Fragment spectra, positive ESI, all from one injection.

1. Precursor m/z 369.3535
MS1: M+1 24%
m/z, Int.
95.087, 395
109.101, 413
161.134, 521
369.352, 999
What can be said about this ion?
[M+H-2H2O]+ of C27H48O2; a weak lead is 5-beta-cholestan-3-beta,6-beta-diol, CC(C)CCCC(C)C1CCC2C3CC(O)C4CC(O)CCC4(C)C3CCC12C or something close to it. Likely class: Steroids and steroid derivatives. This scan alone may not settle the call. Retention 72 s. CE 20.

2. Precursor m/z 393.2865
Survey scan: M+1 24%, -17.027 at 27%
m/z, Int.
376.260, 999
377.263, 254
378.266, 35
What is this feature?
Tentatively CC(C)(C)C(=O)Nc1cc(NC(=O)C(C)(C)C)cc(NC(=O)C(C)(C)C)c1 (C21H33N3O3, [M+NH4]+). Likely class: Benzene and substituted derivatives. Retention 111 s. CE 20.
Candidates for C21H33N3O3 [M+NH4]+, with the chance of each: CC(C)(C)C(=O)Nc1cc(NC(=O)C(C)(C)C)cc(NC(=O)C(C)(C)C)c1 (65%); N-[3,5-bis(2-methylbutanoylamino)phenyl]-2-methylbutanamide, CCC(C)C(=O)Nc1cc(NC(=O)C(C)CC)cc(NC(=O)C(C)CC)c1 (5%); not listed (30%)

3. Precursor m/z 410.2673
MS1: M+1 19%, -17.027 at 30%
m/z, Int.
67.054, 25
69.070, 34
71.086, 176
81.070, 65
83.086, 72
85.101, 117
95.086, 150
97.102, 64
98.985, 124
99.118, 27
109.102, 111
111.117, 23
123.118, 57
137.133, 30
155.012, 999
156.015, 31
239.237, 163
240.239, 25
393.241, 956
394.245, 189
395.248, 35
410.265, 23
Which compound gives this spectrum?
Main product ions: 393.241 C19H38O6P+, 239.237 C16H31O+, 98.985 H4O4P+, 95.086 C7H11+, 85.101 C6H13+, 71.086 C5H11+. [M+NH4]+ of C19H37O6P; a weak lead is CPA(16:0/0:0), CCCCCCCCCCCCCCCC(=O)OCC1COP(=O)(O)O1 or something close to it. Likely class: Glycerophospholipids. Retention 92 s. CE 20.
Candidates for C19H37O6P [M+NH4]+, with the chance of each: CPA(16:0/0:0), CCCCCCCCCCCCCCCC(=O)OCC1COP(=O)(O)O1 (69%); not listed (31%)

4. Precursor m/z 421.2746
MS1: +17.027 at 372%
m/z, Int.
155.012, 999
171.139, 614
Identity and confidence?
The ion is C21H42O6P+. This scan alone may not settle the call. Retention 85 s. CE 20.

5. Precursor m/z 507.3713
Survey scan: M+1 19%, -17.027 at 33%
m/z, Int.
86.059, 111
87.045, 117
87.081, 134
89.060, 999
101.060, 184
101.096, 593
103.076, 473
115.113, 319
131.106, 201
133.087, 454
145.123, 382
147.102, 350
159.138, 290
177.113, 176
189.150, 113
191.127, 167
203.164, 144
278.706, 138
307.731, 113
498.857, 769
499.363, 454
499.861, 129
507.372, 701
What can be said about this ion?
Likely multiply charged ion. Another ion of the same compound would help confirm this. Retention 110 s. CE 20.

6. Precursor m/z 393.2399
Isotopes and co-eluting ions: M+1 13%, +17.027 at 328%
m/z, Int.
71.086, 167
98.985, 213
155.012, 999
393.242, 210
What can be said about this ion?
Likely formula C19H37O6P ([M+H]+, ion C19H38O6P+). Likely class: Glycerophospholipids. Retention 90 s. CE 20.
Candidates for C19H37O6P [M+H]+, with the chance of each: CPA(16:0/0:0), CCCCCCCCCCCCCCCC(=O)OCC1COP(=O)(O)O1 (44%); O=P(O)(O)OCC1COC2(CCCCCCCCCCCCCCC2)O1 (5%); not listed (51%)

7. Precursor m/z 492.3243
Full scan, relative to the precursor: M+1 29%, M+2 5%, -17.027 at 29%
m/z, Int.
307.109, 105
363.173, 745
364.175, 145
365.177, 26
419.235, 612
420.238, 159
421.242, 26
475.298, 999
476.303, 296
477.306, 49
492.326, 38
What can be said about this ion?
Fragments: 475.298 C28H44O4P+, 419.235 C24H36O4P+, 363.173 C20H28O4P+, 307.109 C16H20O4P+. Likely bis(2,4-ditert-butylphenyl) hydrogen phosphate, CC(C)(C)c1ccc(OP(=O)(O)Oc2ccc(C(C)(C)C)cc2C(C)(C)C)c(C(C)(C)C)c1 (C28H43O4P, [M+NH4]+). Likely class: Organic phosphoric acids and derivatives. Retention 71 s. CE 20.
Candidates for C28H43O4P [M+NH4]+, with the chance of each: bis(2,4-ditert-butylphenyl) hydrogen phosphate, CC(C)(C)c1ccc(OP(=O)(O)Oc2ccc(C(C)(C)C)cc2C(C)(C)C)c(C(C)(C)C)c1 (71%); not listed (29%)

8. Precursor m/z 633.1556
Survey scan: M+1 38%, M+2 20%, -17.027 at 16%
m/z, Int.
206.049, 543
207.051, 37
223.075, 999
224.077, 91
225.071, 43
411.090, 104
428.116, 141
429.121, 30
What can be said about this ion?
Candidate ion formulas, none certain: C21H34N2O18P+ 0.11. Retention 102 s. CE 20.

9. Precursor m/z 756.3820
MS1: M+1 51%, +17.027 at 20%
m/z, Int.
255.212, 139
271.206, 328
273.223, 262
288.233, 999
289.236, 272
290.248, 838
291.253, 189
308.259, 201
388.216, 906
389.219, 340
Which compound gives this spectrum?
Candidate ion formulas, none certain: C37H58NO15+ 0.25. Retention 82 s. CE 20.

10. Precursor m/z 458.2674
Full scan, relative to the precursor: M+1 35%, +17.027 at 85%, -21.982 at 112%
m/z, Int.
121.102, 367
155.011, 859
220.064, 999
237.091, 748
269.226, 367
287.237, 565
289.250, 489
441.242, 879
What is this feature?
Best ion formula, uncertain: C21H42NNaO6P+. Another ion of the same compound would help confirm this. Retention 85 s. CE 20.

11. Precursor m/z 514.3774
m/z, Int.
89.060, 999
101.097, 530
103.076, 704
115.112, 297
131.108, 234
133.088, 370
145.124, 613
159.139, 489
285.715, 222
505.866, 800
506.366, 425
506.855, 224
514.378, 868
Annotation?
Likely multiply charged ion. Another ion of the same compound would help confirm this. Retention 109 s. CE 20.

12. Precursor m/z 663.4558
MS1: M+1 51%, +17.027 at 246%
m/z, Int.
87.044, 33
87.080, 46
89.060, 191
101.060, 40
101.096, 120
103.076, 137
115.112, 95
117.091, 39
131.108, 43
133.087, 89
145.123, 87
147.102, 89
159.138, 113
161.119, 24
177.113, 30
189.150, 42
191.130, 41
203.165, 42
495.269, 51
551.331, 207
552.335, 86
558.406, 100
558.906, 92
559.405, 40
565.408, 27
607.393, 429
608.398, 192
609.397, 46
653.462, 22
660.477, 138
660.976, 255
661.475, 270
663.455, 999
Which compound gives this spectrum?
[M+H]+ of C42H63O4P; a weak lead is Tris(2,4-di-tert-butylphenyl)phosphate, CC(C)(C)c1ccc(OP(=O)(Oc2ccc(C(C)(C)C)cc2C(C)(C)C)Oc2ccc(C(C)(C)C)cc2C(C)(C)C)c(C(C)(C)C)c1 or something close to it. Retention 111 s. CE 20.

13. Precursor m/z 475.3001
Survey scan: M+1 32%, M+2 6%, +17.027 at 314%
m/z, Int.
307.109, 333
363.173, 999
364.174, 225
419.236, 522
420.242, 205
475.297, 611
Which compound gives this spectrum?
Tentatively bis(2,4-ditert-butylphenyl) hydrogen phosphate, CC(C)(C)c1ccc(OP(=O)(O)Oc2ccc(C(C)(C)C)cc2C(C)(C)C)c(C(C)(C)C)c1 (C28H43O4P, [M+H]+). Likely class: Organic phosphoric acids and derivatives. Retention 72 s. CE 20.
Candidates for C28H43O4P [M+H]+, with the chance of each: bis(2,4-ditert-butylphenyl) hydrogen phosphate, CC(C)(C)c1ccc(OP(=O)(O)Oc2ccc(C(C)(C)C)cc2C(C)(C)C)c(C(C)(C)C)c1 (56%); not listed (44%)

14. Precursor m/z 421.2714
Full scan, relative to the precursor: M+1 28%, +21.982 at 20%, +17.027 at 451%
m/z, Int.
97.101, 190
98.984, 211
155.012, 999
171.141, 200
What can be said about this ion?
Main product ions: 98.984 H4O4P+, 97.101 C7H13+. A weak lead: LPA O-18:2, C21H41O6P, [M+H]+. Retention 90 s. CE 20.

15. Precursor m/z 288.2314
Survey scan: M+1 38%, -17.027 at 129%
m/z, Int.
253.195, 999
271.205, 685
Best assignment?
The ion is C19H30NO+. Retention 81 s. CE 20.

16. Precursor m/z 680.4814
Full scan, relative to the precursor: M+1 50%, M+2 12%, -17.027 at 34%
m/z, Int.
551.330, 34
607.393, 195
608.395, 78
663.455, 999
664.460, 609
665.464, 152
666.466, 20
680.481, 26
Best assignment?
Likely Tris(2,4-di-tert-butylphenyl)phosphate, CC(C)(C)c1ccc(OP(=O)(Oc2ccc(C(C)(C)C)cc2C(C)(C)C)Oc2ccc(C(C)(C)C)cc2C(C)(C)C)c(C(C)(C)C)c1 (C42H63O4P, [M+NH4]+). Likely class: Organic phosphoric acids and derivatives. Another ion of the same compound would help confirm this. Retention 107 s. CE 20.

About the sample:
Source: Homo sapiens
Mass spectrometer: Bruker Impact II QqTOF
Material: serum
Method: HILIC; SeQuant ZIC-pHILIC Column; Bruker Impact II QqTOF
Clinical group: compensated NAFLD-related cirrhosis
Sample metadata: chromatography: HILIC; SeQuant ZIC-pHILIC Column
Study: Cirrhosis-related metabolomics study
